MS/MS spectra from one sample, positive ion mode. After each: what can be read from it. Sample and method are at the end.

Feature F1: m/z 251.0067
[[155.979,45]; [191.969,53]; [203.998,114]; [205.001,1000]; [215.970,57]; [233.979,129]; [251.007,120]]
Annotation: Precursor loses NH3 to 233.979, CH2O2 to 205.001. Formula candidates: C6H8N2O7P+ (score 0.62, explains 67%). Top candidate: [M+H]+ of C6H7N2O7P. Assuming C6H8N2O7P+: assigned ions: 233.979 C6H5NO7P+, 205.001 C5H6N2O5P+, 191.969 C4H3NO6P+. RT = 8.1 min

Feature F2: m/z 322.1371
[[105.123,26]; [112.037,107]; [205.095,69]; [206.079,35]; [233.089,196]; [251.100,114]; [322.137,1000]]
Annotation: Ion formula probably C13H21N3NaO5+. Confidence 0.81. RT = 8.1 min.
Assigned peaks: m/z 112.037 C3H7NNaO2+ | m/z 205.095 C9H14N2NaO2+ | m/z 206.079 C9H13NNaO3+ | m/z 233.089 C10H14N2NaO3+ | m/z 251.100 C10H16N2NaO4+ | m/z 322.137 precursor

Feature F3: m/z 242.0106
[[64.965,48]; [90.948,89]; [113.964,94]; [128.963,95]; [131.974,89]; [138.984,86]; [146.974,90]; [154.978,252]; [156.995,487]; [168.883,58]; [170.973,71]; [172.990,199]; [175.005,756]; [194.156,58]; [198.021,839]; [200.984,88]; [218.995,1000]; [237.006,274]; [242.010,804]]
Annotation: Reads as iron adduct ion (FeC8H12NO4+). Confidence 0.91. RT = 8.1 min

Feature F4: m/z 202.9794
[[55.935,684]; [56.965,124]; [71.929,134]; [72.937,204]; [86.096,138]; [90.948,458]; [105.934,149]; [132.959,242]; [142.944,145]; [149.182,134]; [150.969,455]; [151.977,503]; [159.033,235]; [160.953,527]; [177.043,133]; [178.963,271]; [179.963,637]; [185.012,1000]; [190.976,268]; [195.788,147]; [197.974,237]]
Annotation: Reads as inorganic or metal-containing ion. Confidence 0.65. RT = 8.1 min

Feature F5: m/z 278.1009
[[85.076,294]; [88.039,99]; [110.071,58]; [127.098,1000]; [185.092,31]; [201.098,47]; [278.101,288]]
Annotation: Fragments with one fitting formula: 127.098 C5H11N4+, 110.071 C5H8N3+, 88.039 C3H6NO2+, 85.076 C4H9N2+. RT = 8.1 min

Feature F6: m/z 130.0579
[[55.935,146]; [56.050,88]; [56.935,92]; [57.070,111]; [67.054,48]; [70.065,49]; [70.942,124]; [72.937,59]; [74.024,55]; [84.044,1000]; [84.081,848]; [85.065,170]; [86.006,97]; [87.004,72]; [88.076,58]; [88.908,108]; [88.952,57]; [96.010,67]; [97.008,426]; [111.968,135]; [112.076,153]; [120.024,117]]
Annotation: Fragments with one fitting formula: 84.081 C5H10N+, 57.070 C4H9+, 56.050 C3H6N+. RT = 8.1 min

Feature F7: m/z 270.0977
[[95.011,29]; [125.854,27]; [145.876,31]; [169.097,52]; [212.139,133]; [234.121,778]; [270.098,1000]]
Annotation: Likely formula C10H18ClN3O2 ([M+Na]+, ion C10H18ClN3NaO2+). Likely class: Carboxylic acids and derivatives. Confidence 0.88. RT = 8.2 min.
Assigned peaks: m/z 169.097 C8H13N2O2+ | m/z 212.139 C10H18N3O2+ | m/z 234.121 C10H17N3NaO2+ | m/z 270.098 precursor

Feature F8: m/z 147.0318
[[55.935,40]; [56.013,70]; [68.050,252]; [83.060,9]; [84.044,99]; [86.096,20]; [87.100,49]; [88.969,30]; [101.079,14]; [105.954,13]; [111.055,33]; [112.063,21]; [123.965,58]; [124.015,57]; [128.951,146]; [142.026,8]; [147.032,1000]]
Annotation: Precursor loses HCl to 111.055. Fragments with one fitting formula: 111.055 C5H7N2O+, 84.044 C4H6NO+, 68.050 C4H6N+, 56.013 C2H2NO+. RT = 8.2 min

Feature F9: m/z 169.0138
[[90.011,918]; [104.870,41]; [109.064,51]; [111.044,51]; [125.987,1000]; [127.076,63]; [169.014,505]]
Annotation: Not annotated. RT = 8.2 min

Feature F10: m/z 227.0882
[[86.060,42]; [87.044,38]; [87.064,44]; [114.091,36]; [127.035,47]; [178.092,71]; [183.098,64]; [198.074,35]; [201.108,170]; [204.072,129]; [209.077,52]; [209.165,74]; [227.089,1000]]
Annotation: Precursor loses H2O to 209.077, CO2 to 183.098. Fragments with one fitting formula: 87.044 C4H7O2+. RT = 8.2 min

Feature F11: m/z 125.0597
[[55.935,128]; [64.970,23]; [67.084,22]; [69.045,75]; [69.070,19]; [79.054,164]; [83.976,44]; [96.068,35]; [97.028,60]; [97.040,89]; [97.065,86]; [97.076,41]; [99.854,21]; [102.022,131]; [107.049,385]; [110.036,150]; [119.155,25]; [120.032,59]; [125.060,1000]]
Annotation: Likely formula C7H8O2 ([M+H]+, ion C7H9O2+). Confidence 0.86. RT = 8.3 min.
Assigned peaks: m/z 69.070 C5H9+ | m/z 79.054 C6H7+ | m/z 97.028 C5H5O2+ | m/z 97.065 C6H9O+ | m/z 107.049 C7H7O+ | m/z 110.036 C6H6O2+• | m/z 125.060 precursor

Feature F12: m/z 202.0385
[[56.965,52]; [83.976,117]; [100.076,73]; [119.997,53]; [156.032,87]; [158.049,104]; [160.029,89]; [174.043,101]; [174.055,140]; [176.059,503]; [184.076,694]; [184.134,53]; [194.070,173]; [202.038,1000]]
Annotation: Reads as calcium adduct ion (CaC6H12NO4+). Confidence 0.83. RT = 8.3 min

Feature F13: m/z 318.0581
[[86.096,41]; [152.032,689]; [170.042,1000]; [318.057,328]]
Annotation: Likely 2-[(2-carboxybenzoyl)amino]pentanedioic acid, O=C(O)CCC(NC(=O)c1ccccc1C(=O)O)C(=O)O (C13H13NO7, [M+Na]+). Likely class: Carboxylic acids and derivatives. Confidence 0.70. RT = 8.3 min.
Ranked candidates for C13H13NO7 [M+Na]+: 0.70 2-[(2-carboxybenzoyl)amino]pentanedioic acid, O=C(O)CCC(NC(=O)c1ccccc1C(=O)O)C(=O)O | 0.30 none of these
Assigned peaks: m/z 152.032 C5H7NNaO3+ | m/z 170.042 C5H9NNaO4+ | m/z 318.057 precursor

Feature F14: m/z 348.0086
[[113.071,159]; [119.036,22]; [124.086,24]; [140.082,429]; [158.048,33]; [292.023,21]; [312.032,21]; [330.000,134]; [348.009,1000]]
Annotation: Fragments with one fitting formula: 140.082 C6H10N3O+, 124.086 C6H10N3+, 113.071 C5H9N2O+. RT = 8.3 min

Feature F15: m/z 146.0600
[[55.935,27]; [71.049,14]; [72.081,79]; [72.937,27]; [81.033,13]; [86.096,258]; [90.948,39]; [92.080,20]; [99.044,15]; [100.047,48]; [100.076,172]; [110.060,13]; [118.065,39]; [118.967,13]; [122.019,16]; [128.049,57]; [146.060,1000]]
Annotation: Ion formula probably C9H8NO+. RT = 8.3 min

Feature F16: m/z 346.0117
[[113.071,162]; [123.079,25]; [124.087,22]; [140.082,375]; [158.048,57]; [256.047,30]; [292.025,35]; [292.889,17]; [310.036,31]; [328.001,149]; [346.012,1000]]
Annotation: Precursor loses H2O to 328.001. Fragments with one fitting formula: 140.082 C6H10N3O+, 124.087 C6H10N3+, 113.071 C5H9N2O+. RT = 8.3 min

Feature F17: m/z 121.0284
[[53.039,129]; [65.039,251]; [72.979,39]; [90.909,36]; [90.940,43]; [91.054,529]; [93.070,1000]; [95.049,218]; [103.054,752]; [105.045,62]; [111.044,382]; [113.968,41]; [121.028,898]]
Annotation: Ion formula C7H5O2+; adduct and structure open. RT = 8.3 min

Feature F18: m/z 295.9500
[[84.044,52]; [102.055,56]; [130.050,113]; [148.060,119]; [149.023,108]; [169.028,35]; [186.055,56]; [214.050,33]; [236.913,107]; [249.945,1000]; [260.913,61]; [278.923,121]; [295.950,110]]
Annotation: Precursor loses NH3 to 278.923, CH2O2 to 249.945. Fragments with one fitting formula: 84.044 C4H6NO+. RT = 8.3 min

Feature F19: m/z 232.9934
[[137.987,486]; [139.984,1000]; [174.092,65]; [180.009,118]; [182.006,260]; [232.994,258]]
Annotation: Reads as inorganic or metal-containing ion. Confidence 0.80. RT = 8.3 min

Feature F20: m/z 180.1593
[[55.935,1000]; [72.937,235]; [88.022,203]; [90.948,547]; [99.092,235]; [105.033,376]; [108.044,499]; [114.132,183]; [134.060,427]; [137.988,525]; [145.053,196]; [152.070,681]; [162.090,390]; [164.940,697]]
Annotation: Unknown. RT = 8.4 min

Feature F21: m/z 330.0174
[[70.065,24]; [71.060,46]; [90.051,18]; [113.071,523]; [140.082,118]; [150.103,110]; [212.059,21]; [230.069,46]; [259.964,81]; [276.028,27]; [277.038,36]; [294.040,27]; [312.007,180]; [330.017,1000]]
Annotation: Precursor loses H2O to 312.007. Fragments with one fitting formula: 113.071 C5H9N2O+, 71.060 C3H7N2+. RT = 8.4 min

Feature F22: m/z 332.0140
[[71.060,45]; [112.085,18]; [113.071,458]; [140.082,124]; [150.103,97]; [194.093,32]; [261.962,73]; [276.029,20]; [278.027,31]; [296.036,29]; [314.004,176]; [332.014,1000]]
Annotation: Precursor loses H2O to 314.004. Fragments with one fitting formula: 113.071 C5H9N2O+, 71.060 C3H7N2+. Formula candidates: C13H11BrN5O+ (score 0.24, explains 63%). RT = 8.4 min

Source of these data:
Organism: Homo sapiens
Method: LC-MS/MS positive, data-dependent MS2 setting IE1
Material: serum (reference material SRM 909c)
Dataset: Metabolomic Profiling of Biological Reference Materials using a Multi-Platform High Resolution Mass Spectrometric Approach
Keywords: Metabolomics, Biofluid
